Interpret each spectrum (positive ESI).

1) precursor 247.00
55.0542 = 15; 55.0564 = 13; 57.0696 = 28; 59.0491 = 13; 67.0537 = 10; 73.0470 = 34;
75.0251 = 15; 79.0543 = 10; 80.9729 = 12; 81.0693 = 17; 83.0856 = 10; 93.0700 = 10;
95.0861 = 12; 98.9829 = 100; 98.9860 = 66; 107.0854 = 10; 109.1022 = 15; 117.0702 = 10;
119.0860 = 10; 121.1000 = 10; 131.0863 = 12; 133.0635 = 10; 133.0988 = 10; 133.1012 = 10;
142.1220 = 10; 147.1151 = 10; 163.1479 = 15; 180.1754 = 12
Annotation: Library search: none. Formula: undetermined. Fragments with one fitting formula: 79.0543 C6H7+, 55.0542 C4H7+. It comes off at 806 s.

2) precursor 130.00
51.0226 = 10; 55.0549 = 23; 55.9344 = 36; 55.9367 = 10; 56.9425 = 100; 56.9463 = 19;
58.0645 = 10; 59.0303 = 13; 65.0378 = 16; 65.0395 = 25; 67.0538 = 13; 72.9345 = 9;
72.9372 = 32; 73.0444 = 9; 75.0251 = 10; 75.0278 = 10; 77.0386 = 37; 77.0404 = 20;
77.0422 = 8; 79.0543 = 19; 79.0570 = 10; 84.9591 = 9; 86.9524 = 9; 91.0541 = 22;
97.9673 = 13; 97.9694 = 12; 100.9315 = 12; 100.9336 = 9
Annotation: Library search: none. Formula: undetermined. It comes off at 806 s.

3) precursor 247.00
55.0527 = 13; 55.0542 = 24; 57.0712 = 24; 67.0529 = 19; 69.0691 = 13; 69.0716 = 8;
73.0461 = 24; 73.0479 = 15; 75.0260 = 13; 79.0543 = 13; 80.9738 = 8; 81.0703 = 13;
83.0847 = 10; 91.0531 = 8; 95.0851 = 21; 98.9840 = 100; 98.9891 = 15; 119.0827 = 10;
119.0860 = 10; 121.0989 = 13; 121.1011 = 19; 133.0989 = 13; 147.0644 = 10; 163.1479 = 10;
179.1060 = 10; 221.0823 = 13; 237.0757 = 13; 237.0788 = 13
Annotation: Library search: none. Formula: undetermined. Fragments with one fitting formula: 79.0543 C6H7+, 55.0542 C4H7+. It comes off at 806 s.

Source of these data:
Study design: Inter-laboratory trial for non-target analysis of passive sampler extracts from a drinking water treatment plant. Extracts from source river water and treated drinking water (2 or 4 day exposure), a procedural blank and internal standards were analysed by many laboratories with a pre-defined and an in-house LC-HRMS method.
Method: in-house method, reversed-phase LC-HRMS
Run type: blank
